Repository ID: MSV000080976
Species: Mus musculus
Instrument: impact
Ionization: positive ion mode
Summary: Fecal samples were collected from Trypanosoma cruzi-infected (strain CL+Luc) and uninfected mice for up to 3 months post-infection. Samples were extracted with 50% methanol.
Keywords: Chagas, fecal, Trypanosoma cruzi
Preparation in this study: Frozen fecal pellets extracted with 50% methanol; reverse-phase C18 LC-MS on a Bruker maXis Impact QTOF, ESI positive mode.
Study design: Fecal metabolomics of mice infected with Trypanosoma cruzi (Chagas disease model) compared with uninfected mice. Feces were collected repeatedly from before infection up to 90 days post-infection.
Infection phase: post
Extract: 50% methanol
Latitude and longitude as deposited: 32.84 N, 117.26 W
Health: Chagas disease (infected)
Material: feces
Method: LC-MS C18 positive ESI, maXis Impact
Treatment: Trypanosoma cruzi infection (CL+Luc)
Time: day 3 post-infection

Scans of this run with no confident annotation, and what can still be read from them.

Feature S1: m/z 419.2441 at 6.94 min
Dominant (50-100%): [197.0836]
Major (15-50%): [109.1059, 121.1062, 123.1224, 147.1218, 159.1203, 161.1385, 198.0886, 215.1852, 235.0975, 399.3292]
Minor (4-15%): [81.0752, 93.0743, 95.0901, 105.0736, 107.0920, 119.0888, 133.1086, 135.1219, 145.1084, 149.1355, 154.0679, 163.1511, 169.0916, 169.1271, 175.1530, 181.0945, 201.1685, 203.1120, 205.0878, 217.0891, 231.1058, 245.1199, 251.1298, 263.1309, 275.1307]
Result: Tentative composition C24H35O6+. This scan alone may not settle the call. Some main peaks are unassigned, so the spectrum may be mixed.

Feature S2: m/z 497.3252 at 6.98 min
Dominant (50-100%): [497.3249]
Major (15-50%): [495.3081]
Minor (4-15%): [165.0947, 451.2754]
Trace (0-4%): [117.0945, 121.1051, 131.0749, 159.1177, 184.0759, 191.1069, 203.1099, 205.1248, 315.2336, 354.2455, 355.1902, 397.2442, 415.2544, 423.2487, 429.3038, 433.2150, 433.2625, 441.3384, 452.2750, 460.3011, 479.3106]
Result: Tentative composition C29H46NaO5+. This scan alone may not settle the call.

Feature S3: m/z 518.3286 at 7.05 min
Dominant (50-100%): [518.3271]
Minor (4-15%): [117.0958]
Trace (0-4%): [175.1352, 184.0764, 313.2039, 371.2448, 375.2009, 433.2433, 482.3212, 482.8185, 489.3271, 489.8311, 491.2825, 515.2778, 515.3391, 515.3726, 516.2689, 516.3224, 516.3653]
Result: Tentative composition C26H49NO7P+. This scan alone may not settle the call.

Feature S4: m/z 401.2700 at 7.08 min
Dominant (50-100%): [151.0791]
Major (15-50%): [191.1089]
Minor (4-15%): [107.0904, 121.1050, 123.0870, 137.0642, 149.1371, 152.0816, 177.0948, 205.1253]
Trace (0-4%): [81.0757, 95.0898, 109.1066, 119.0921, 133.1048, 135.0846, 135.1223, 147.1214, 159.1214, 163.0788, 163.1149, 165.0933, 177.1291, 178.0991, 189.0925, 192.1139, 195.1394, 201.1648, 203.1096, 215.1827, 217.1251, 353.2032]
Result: Tentative composition C25H37O4+. This scan alone may not settle the call. Some main peaks are unassigned, so the spectrum may be mixed.

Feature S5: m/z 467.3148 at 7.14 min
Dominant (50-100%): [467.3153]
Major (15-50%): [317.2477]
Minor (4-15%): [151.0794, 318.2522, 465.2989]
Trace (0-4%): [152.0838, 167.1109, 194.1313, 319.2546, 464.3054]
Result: Tentative composition C28H44NaO4+. This scan alone may not settle the call. Confidence 0.76.

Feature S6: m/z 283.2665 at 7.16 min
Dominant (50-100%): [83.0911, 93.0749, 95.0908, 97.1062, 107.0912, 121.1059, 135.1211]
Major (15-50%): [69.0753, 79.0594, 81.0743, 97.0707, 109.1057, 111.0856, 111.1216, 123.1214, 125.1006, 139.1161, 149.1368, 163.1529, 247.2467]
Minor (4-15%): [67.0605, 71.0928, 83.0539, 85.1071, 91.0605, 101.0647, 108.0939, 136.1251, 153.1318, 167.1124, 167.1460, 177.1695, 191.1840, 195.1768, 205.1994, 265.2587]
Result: Tentative composition C18H35O2+. This scan alone may not settle the call. Some main peaks are unassigned, so the spectrum may be mixed.

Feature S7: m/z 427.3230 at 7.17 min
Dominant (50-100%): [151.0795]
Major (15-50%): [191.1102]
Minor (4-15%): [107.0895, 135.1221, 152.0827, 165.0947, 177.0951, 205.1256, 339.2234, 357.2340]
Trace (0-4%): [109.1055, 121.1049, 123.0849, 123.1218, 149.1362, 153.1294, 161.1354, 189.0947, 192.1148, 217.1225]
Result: Tentative composition C28H43O3+. Some main peaks are unassigned, so the spectrum may be mixed.

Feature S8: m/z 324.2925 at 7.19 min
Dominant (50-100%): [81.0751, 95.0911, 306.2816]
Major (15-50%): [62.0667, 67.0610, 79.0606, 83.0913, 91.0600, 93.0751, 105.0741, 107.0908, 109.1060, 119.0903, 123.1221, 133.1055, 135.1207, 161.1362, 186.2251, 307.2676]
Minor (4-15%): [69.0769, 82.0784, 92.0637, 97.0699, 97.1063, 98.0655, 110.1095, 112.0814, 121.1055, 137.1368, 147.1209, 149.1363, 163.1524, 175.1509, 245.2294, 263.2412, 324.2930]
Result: The ion is C20H38NO2+. This scan alone may not settle the call. Some main peaks are unassigned, so the spectrum may be mixed.

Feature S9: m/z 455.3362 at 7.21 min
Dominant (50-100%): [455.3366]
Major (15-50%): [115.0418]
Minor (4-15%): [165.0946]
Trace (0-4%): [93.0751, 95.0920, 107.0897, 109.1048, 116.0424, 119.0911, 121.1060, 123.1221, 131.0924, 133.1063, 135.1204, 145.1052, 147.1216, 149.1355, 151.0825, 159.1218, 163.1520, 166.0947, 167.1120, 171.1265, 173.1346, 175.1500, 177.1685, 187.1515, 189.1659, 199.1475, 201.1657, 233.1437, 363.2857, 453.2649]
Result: Tentative composition C24H48NaO6+.

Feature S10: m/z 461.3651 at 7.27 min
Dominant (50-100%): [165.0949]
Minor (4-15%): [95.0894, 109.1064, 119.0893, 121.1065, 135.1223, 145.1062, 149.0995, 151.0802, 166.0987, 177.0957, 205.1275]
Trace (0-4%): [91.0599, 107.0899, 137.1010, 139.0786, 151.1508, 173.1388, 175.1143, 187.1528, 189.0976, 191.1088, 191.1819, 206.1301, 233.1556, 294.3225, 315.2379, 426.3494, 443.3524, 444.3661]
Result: Tentative composition C29H49O4+. This scan alone may not settle the call. Some main peaks are unassigned, so the spectrum may be mixed.

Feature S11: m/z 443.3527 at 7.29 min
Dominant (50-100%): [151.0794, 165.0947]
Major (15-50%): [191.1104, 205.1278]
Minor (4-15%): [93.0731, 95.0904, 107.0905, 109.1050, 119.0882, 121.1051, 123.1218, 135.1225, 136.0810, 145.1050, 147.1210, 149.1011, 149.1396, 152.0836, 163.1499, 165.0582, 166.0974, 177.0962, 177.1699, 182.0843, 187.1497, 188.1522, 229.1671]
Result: The ion is C29H47O3+. This scan alone may not settle the call. Some main peaks are unassigned, so the spectrum may be mixed.

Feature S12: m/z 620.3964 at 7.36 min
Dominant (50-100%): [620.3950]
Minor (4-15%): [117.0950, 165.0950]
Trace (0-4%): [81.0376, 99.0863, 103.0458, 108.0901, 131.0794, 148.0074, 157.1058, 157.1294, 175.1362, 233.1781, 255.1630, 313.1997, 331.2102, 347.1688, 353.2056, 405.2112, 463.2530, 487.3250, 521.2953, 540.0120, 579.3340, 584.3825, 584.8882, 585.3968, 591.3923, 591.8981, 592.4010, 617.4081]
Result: Losses from the precursor: CO to 592.4010, 2 H2O to 584.3825.

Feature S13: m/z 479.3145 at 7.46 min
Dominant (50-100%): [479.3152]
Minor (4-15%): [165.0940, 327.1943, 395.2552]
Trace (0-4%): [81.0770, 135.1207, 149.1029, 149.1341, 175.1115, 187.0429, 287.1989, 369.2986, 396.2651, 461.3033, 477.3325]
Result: C29H44NaO4+; most likely C29H44O4 as [M+Na]+. No structure assigned. Confidence 0.74.
Peak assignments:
- 479.3152 = C29H44NaO4+ precursor
- 461.3033 = C29H42NaO3+
- 327.1943 = C19H28NaO3+
- 287.1989 = C17H28NaO2+
- 175.1115 = C10H16NaO+
- 165.0940 = C10H13O2+
- 149.1341 = C11H17+
Possible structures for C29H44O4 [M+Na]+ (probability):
- CC(C)=CC(O)C(O)C(C)=CCCC(C)=CCCC1(C)CCc2c(C)c(O)c(C)c(C)c2O1 (in silico): 8%
- CC(=CCCC(C)=CCCC1(C)CCc2c(C)c(O)c(C)c(C)c2O1)CCC=C(CO)CO: 4%
- something else: 88%

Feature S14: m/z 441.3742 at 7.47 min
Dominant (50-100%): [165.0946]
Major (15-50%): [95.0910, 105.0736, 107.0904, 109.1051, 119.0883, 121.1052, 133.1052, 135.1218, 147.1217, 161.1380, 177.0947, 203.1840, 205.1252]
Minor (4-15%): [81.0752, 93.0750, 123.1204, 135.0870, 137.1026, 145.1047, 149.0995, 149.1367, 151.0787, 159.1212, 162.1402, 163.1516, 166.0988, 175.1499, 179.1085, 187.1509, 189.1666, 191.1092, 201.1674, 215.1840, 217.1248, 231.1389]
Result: Tentative composition C30H49O2+. Some main peaks are unassigned, so the spectrum may be mixed.

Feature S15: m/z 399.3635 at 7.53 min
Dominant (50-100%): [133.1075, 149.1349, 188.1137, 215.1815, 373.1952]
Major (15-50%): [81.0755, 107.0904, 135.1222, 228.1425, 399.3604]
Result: Tentative composition C28H47O+. This scan alone may not settle the call.

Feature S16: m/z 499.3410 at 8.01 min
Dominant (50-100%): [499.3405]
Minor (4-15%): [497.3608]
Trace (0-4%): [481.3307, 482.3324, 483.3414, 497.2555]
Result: Tentative composition C29H48NaO5+. This scan alone may not settle the call.
